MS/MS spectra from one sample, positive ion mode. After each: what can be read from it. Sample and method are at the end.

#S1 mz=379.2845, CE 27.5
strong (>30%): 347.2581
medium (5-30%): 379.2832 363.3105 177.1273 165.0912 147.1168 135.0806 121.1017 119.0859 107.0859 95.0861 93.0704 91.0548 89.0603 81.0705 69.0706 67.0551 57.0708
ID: Likely formula C23H38O4 ([M+H]+, ion C23H39O4+). Confidence 0.80.
Peaks:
57.0708 C4H9+
67.0551 C5H7+
69.0706 C5H9+
81.0705 C6H9+
91.0548 C7H7+
93.0704 C7H9+
95.0861 C7H11+
107.0859 C8H11+
119.0859 C9H11+
121.1017 C9H13+
135.0806 C9H11O+
147.1168 C11H15+
165.0912 C10H13O2+
177.1273 C12H17O+
347.2581 C22H35O3+
379.2832 C23H39O4+ precursor

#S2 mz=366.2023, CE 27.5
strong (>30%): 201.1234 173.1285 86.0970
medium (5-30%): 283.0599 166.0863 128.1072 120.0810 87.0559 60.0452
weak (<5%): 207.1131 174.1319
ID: [M+H]+ of C18H27N3O5; a weak lead is Ser-Leu-Phe, CC(C)CC(NC(=O)C(N)CO)C(=O)NC(Cc1ccccc1)C(=O)O or something close to it. Confidence 0.53.
Peaks:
60.0452 C2H6NO+
86.0970 C5H12N+
87.0559 C3H7N2O+
120.0810 C8H10N+
128.1072 C7H14NO+
166.0863 C9H12NO2+
173.1285 C8H17N2O2+
201.1234 C9H17N2O3+
Candidates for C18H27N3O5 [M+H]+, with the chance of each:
Ser-Leu-Phe, CC(C)CC(NC(=O)C(N)CO)C(=O)NC(Cc1ccccc1)C(=O)O, p=0.26
Ser-Ile-Phe, CCC(C)C(NC(=O)C(N)CO)C(=O)NC(Cc1ccccc1)C(=O)O, p=0.07
other, p=0.67

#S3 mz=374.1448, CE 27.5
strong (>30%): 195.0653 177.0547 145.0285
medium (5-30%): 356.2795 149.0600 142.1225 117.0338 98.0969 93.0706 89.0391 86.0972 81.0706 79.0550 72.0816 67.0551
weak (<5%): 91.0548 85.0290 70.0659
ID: [M+NH4]+ of C16H20O9; a weak lead is COc1cc(C=CC(=O)O)ccc1OC1OC(CO)C(O)C(O)C1O or something close to it. Confidence 0.57.
Peaks:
67.0551 C5H7+
79.0550 C6H7+
81.0706 C6H9+
89.0391 C7H5+
91.0548 C7H7+
93.0706 C7H9+
117.0338 C8H5O+
145.0285 C9H5O2+
149.0600 C9H9O2+
177.0547 C10H9O3+
195.0653 C10H11O4+
Candidates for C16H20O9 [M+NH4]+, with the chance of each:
COc1cc(C=CC(=O)O)ccc1OC1OC(CO)C(O)C(O)C1O, p=0.57
Feruloyl Hexoside, COc1cc(C=CC(=O)OC2OC(CO)C(O)C(O)C2O)ccc1O, p=0.12
other, p=0.31

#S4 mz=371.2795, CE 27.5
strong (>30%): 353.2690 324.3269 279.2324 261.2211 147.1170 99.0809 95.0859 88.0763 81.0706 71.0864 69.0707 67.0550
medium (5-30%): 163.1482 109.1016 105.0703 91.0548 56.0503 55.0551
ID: Ion formula C21H39O5+; adduct and structure open. Confidence 0.99.
Peaks:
55.0551 C4H7+
67.0550 C5H7+
69.0707 C5H9+
71.0864 C5H11+
81.0706 C6H9+
91.0548 C7H7+
95.0859 C7H11+
99.0809 C6H11O+
105.0703 C8H9+
109.1016 C8H13+
147.1170 C11H15+
163.1482 C12H19+
261.2211 C18H29O+
279.2324 C18H31O2+
353.2690 C21H37O4+

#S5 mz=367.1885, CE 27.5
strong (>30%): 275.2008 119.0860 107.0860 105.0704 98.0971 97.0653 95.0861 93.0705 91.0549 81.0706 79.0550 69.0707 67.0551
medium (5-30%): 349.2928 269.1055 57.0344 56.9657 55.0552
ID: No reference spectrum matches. No confident formula. Small ions: 119.0860 C9H11+, 107.0860 C8H11+, 105.0704 C8H9+, 98.0971 C6H12N+, 97.0653 C6H9O+, 95.0861 C7H11+, 93.0705 C7H9+, 91.0549 C7H7+. Commonly read as 91.0549 (benzyl or tropylium), though other structures fit.

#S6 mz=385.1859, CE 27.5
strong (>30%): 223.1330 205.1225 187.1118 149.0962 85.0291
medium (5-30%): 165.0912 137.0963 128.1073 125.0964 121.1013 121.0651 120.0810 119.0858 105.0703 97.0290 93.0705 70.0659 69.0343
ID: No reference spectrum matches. No confident formula. Precursor loses C6H10O5 to 223.1330, C6H12O6 to 205.1225. Small ions: 165.0912 C10H13O2+, 149.0962 C10H13O+, 137.0963 C9H13O+, 128.1073 C7H14NO+, 125.0964 C8H13O+, 121.1013 C9H13+, 121.0651 C8H9O+, 120.0810 C8H10N+, 119.0858 C9H11+, 105.0703 C8H9+, 97.0290 C5H5O2+, 93.0705 C7H9+.

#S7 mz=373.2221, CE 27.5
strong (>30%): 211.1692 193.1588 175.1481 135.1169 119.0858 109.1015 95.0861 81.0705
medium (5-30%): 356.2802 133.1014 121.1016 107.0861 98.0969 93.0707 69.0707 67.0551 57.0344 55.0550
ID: Likely formula C19H32O7 ([M+H]+, ion C19H33O7+). Likely class: Fatty Acyls. Confidence 0.95.
Peaks:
55.0550 C4H7+
57.0344 C3H5O+
67.0551 C5H7+
69.0707 C5H9+
81.0705 C6H9+
93.0707 C7H9+
95.0861 C7H11+
107.0861 C8H11+
109.1015 C8H13+
119.0858 C9H11+
121.1016 C9H13+
133.1014 C10H13+
135.1169 C10H15+
175.1481 C13H19+
193.1588 C13H21O+
211.1692 C13H23O2+
Candidates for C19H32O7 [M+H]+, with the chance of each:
CC1=CC(=O)CC(C)(C)C1CCC(C)OC1OC(CO)C(O)C(O)C1O, p=0.12
other, p=0.88

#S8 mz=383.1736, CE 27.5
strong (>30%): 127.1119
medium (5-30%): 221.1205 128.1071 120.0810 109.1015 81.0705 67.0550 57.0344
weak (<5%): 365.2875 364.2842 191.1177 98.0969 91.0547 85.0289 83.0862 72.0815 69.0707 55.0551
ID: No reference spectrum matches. No confident formula. Precursor loses C6H10O5 to 221.1205. Small ions: 128.1071 C7H14NO+, 127.1119 C8H15O+, 120.0810 C8H10N+, 109.1015 C8H13+, 81.0705 C6H9+.

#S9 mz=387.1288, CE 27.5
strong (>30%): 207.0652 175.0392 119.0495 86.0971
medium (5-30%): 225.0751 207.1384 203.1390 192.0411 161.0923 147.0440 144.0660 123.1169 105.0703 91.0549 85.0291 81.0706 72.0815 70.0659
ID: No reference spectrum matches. No confident formula. Precursor loses C6H10O5 to 225.0751, C6H12O6 to 207.0652. Small ions: 161.0923 C6H13N2O3+, 144.0660 C6H10NO3+, 123.1169 C9H15+, 105.0703 C8H9+, 91.0549 C7H7+, 86.0971 C5H12N+, 85.0291 C4H5O2+. Commonly read as 91.0549 (benzyl or tropylium), 86.0971 (leucine or isoleucine immonium), though other structures fit.

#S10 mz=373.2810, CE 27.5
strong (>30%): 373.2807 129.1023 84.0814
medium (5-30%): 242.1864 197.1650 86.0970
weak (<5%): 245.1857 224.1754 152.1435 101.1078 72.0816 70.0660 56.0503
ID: [M+H]+ of C18H36N4O4; a weak lead is Leu-Lys-Leu, CC(C)CC(N)C(=O)NC(CCCCN)C(=O)NC(CC(C)C)C(=O)O or something close to it. Likely class: Polypeptides. Confidence 0.53.
Peaks:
84.0814 C5H10N+
86.0970 C5H12N+
101.1078 C5H13N2+
129.1023 C6H13N2O+
197.1650 C11H21N2O+
242.1864 C12H24N3O2+
373.2807 C18H37N4O4+ precursor

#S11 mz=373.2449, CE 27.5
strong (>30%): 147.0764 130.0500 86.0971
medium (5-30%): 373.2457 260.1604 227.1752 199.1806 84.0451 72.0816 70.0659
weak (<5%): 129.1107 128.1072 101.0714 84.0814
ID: [M+H]+ of C17H32N4O5; a weak lead is Ile-Ile-Gln, CCC(C)C(N)C(=O)NC(C(=O)NC(CCC(N)=O)C(=O)O)C(C)CC or something close to it. Confidence 0.52.
Peaks:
70.0659 C4H8N+
72.0816 C4H10N+
84.0451 C4H6NO+
86.0971 C5H12N+
101.0714 C4H9N2O+
130.0500 C5H8NO3+
147.0764 C5H11N2O3+
199.1806 C11H23N2O+
227.1752 C12H23N2O2+
260.1604 C11H22N3O4+
373.2457 C17H33N4O5+ precursor
Candidates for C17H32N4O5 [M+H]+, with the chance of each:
Ile-Ile-Gln, CCC(C)C(N)C(=O)NC(C(=O)NC(CCC(N)=O)C(=O)O)C(C)CC, p=0.12
Ile-Leu-Gln, CCC(C)C(N)C(=O)NC(CC(C)C)C(=O)NC(CCC(N)=O)C(=O)O, p=0.04
Leu-Leu-Gln, CC(C)CC(N)C(=O)NC(CC(C)C)C(=O)NC(CCC(N)=O)C(=O)O, p=0.03
other, p=0.81

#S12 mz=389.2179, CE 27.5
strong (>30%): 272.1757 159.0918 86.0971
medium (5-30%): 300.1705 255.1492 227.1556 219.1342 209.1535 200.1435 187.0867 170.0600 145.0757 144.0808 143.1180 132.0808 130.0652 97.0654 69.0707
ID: [M+H]+ of C20H28N4O4; a weak lead is CCC(C)C(NC(=O)C(N)Cc1c[nH]c2ccccc12)C(=O)NC(C)C(=O)O or something close to it. Confidence 0.51.
Peaks:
69.0707 C5H9+
86.0971 C5H12N+
97.0654 C6H9O+
130.0652 C9H8N+
132.0808 C9H10N+
143.1180 C7H15N2O+
144.0808 C10H10N+
145.0757 C9H9N2+
159.0918 C10H11N2+
170.0600 C11H8NO+
187.0867 C11H11N2O+
200.1435 C14H18N+
209.1535 C13H21O2+
219.1342 C9H19N2O4+
255.1492 C16H19N2O+
272.1757 C16H22N3O+
300.1705 C17H22N3O2+

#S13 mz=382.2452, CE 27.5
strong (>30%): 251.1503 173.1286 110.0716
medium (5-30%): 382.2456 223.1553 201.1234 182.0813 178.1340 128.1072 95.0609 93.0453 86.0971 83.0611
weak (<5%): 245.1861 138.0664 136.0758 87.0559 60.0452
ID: [M+H]+ of C18H31N5O4; a weak lead is CCC(C)C(NC(=O)C(NC(=O)C(N)Cc1cnc[nH]1)C(C)CC)C(=O)O or something close to it. Confidence 0.52.
Peaks:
60.0452 C2H6NO+
83.0611 C4H7N2+
86.0971 C5H12N+
93.0453 C5H5N2+
95.0609 C5H7N2+
110.0716 C5H8N3+
128.1072 C7H14NO+
136.0758 C8H10NO+
138.0664 C6H8N3O+
173.1286 C8H17N2O2+
178.1340 C10H16N3+
182.0813 C9H12NO3+
201.1234 C9H17N2O3+
223.1553 C11H19N4O+
251.1503 C12H19N4O2+
382.2456 C18H32N5O4+ precursor
Candidates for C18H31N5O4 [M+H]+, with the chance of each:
CCC(C)C(NC(=O)C(NC(=O)C(N)Cc1cnc[nH]1)C(C)CC)C(=O)O, p=0.06
CC(C)CC(NC(=O)C(CC(C)C)NC(=O)C(N)Cc1cnc[nH]1)C(=O)O, p=0.05
CCC(C)C(NC(=O)C(CC(C)C)NC(=O)C(N)Cc1cnc[nH]1)C(=O)O, p=0.04
CCC(C)C(NC(=O)C(N)Cc1cnc[nH]1)C(=O)NC(CC(C)C)C(=O)O, p=0.04
other, p=0.81

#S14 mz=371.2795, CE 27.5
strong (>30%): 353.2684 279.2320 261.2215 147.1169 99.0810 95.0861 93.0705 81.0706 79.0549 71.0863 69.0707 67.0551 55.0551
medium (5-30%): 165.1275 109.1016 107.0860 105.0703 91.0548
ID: Likely formula C21H38O5 ([M+H]+, ion C21H39O5+). Confidence 0.71.
Peaks:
55.0551 C4H7+
67.0551 C5H7+
69.0707 C5H9+
71.0863 C5H11+
79.0549 C6H7+
81.0706 C6H9+
91.0548 C7H7+
93.0705 C7H9+
95.0861 C7H11+
99.0810 C6H11O+
105.0703 C8H9+
107.0860 C8H11+
109.1016 C8H13+
147.1169 C11H15+
165.1275 C11H17O+
261.2215 C18H29O+
279.2320 C18H31O2+
353.2684 C21H37O4+

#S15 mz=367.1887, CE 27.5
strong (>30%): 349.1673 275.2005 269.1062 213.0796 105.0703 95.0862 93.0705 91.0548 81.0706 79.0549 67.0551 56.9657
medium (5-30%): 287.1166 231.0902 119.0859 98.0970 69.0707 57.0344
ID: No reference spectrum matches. No confident formula. Small ions: 119.0859 C9H11+, 105.0703 C8H9+, 98.0970 C6H12N+, 95.0862 C7H11+, 93.0705 C7H9+, 91.0548 C7H7+. Commonly read as 91.0548 (benzyl or tropylium), though other structures fit.

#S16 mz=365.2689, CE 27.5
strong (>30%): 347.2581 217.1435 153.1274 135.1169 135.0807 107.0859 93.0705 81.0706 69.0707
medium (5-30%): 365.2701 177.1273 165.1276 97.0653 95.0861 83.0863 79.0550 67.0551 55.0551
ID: Likely formula C22H36O4 ([M+H]+, ion C22H37O4+). Confidence 0.71.
Peaks:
55.0551 C4H7+
67.0551 C5H7+
69.0707 C5H9+
79.0550 C6H7+
81.0706 C6H9+
83.0863 C6H11+
93.0705 C7H9+
95.0861 C7H11+
97.0653 C6H9O+
107.0859 C8H11+
135.0807 C9H11O+
135.1169 C10H15+
153.1274 C10H17O+
165.1276 C11H17O+
177.1273 C12H17O+
217.1435 C11H21O4+
347.2581 C22H35O3+
365.2701 C22H37O4+ precursor

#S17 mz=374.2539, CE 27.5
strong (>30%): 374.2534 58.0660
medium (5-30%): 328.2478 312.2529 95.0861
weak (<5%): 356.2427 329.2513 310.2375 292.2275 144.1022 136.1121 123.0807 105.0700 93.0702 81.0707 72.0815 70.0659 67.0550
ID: Likely formula C19H35NO6 ([M+H]+, ion C19H36NO6+). Confidence 0.84.
Peaks:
58.0660 C3H8N+
67.0550 C5H7+
70.0659 C4H8N+
72.0815 C4H10N+
81.0707 C6H9+
93.0702 C7H9+
95.0861 C7H11+
105.0700 C8H9+
123.0807 C8H11O+
136.1121 C9H14N+
144.1022 C7H14NO2+
292.2275 C18H30NO2+
310.2375 C18H32NO3+
312.2529 C18H34NO3+
328.2478 C18H34NO4+
356.2427 C19H34NO5+
374.2534 C19H36NO6+ precursor

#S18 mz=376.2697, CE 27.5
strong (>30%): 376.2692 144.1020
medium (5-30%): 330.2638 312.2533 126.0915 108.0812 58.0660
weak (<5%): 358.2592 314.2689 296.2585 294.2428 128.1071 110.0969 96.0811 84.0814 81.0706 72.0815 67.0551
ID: Likely formula C19H37NO6 ([M+H]+, ion C19H38NO6+). Confidence 0.84.
Peaks:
58.0660 C3H8N+
67.0551 C5H7+
72.0815 C4H10N+
81.0706 C6H9+
84.0814 C5H10N+
96.0811 C6H10N+
108.0812 C7H10N+
126.0915 C7H12NO+
128.1071 C7H14NO+
144.1020 C7H14NO2+
294.2428 C18H32NO2+
296.2585 C18H34NO2+
312.2533 C18H34NO3+
314.2689 C18H36NO3+
330.2638 C18H36NO4+
358.2592 C19H36NO5+
376.2692 C19H38NO6+ precursor

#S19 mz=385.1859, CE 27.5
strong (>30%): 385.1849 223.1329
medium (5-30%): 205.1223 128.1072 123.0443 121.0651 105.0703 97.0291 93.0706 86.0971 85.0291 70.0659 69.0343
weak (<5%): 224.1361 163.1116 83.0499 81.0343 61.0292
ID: Likely formula C19H28O8 ([M+H]+, ion C19H29O8+). Confidence 0.77.
Peaks:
61.0292 C2H5O2+
69.0343 C4H5O+
81.0343 C5H5O+
83.0499 C5H7O+
85.0291 C4H5O2+
93.0706 C7H9+
97.0291 C5H5O2+
105.0703 C8H9+
121.0651 C8H9O+
123.0443 C7H7O2+
163.1116 C11H15O+
205.1223 C13H17O2+
223.1329 C13H19O3+
385.1849 C19H29O8+ precursor

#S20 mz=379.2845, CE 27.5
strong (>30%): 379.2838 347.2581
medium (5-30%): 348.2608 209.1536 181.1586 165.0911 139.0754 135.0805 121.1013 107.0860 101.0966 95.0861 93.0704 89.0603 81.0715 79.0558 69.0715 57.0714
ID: Likely formula C23H38O4 ([M+H]+, ion C23H39O4+). Confidence 0.82.
Peaks:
93.0704 C7H9+
95.0861 C7H11+
101.0966 C6H13O+
107.0860 C8H11+
121.1013 C9H13+
135.0805 C9H11O+
139.0754 C8H11O2+
165.0911 C10H13O2+
181.1586 C12H21O+
209.1536 C13H21O2+
347.2581 C22H35O3+
379.2838 C23H39O4+ precursor

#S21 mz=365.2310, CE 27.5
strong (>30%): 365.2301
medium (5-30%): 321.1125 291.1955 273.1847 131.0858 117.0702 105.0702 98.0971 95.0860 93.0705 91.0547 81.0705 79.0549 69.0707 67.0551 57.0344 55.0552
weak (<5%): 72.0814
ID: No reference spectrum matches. No confident formula. Small ions: 131.0858 C10H11+, 117.0702 C9H9+, 105.0702 C8H9+, 98.0971 C6H12N+, 95.0860 C7H11+, 93.0705 C7H9+, 91.0547 C7H7+, 81.0705 C6H9+. Commonly read as 91.0547 (benzyl or tropylium), though other structures fit.

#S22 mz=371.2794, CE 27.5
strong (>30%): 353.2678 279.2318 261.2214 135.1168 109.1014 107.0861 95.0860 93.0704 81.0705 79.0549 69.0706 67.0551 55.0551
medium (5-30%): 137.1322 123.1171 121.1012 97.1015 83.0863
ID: Likely formula C21H38O5 ([M+H]+, ion C21H39O5+). Confidence 0.70.
Peaks:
55.0551 C4H7+
67.0551 C5H7+
69.0706 C5H9+
79.0549 C6H7+
81.0705 C6H9+
83.0863 C6H11+
93.0704 C7H9+
95.0860 C7H11+
97.1015 C7H13+
107.0861 C8H11+
109.1014 C8H13+
121.1012 C9H13+
123.1171 C9H15+
135.1168 C10H15+
137.1322 C10H17+
261.2214 C18H29O+
279.2318 C18H31O2+

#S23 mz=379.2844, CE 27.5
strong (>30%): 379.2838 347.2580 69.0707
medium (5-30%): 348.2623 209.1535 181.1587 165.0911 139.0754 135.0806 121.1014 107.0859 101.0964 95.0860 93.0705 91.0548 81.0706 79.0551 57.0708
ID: Likely formula C23H38O4 ([M+H]+, ion C23H39O4+). Confidence 0.82.
Peaks:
57.0708 C4H9+
69.0707 C5H9+
79.0551 C6H7+
81.0706 C6H9+
91.0548 C7H7+
93.0705 C7H9+
95.0860 C7H11+
101.0964 C6H13O+
107.0859 C8H11+
121.1014 C9H13+
135.0806 C9H11O+
139.0754 C8H11O2+
165.0911 C10H13O2+
181.1587 C12H21O+
209.1535 C13H21O2+
347.2580 C22H35O3+
379.2838 C23H39O4+ precursor

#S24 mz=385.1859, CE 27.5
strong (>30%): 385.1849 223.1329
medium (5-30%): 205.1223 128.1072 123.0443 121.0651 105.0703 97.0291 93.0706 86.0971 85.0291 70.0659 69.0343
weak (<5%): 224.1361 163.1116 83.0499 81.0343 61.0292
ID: Likely formula C19H28O8 ([M+H]+, ion C19H29O8+). Confidence 0.77.
Peaks:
61.0292 C2H5O2+
69.0343 C4H5O+
81.0343 C5H5O+
83.0499 C5H7O+
85.0291 C4H5O2+
93.0706 C7H9+
97.0291 C5H5O2+
105.0703 C8H9+
121.0651 C8H9O+
123.0443 C7H7O2+
163.1116 C11H15O+
205.1223 C13H17O2+
223.1329 C13H19O3+
385.1849 C19H29O8+ precursor

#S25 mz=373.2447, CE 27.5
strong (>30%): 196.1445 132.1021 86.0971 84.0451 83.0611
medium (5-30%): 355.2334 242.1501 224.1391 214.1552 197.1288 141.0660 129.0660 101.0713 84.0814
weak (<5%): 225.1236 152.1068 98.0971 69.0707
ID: [M+H]+ of C17H32N4O5; a weak lead is Gln-Leu-Ile, CCC(C)C(NC(=O)C(CC(C)C)NC(=O)C(N)CCC(N)=O)C(=O)O or something close to it. Confidence 0.52.
Peaks:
69.0707 C5H9+
83.0611 C4H7N2+
84.0451 C4H6NO+
84.0814 C5H10N+
86.0971 C5H12N+
101.0713 C4H9N2O+
129.0660 C5H9N2O2+
132.1021 C6H14NO2+
141.0660 C6H9N2O2+
152.1068 C9H14NO+
196.1445 C10H18N3O+
197.1288 C10H17N2O2+
214.1552 C10H20N3O2+
224.1391 C11H18N3O2+
225.1236 C11H17N2O3+
242.1501 C11H20N3O3+
355.2334 C17H31N4O4+
Candidates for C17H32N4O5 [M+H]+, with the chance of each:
Gln-Ile-Leu, CCC(C)C(NC(=O)C(N)CCC(N)=O)C(=O)NC(CC(C)C)C(=O)O, p=0.08
Gln-Leu-Ile, CCC(C)C(NC(=O)C(CC(C)C)NC(=O)C(N)CCC(N)=O)C(=O)O, p=0.05
Gln-Leu-Leu, CC(C)CC(NC(=O)C(CC(C)C)NC(=O)C(N)CCC(N)=O)C(=O)O, p=0.05
other, p=0.82

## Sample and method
Study organism: Pinellia ternata
MS platform: Q Exactive
Data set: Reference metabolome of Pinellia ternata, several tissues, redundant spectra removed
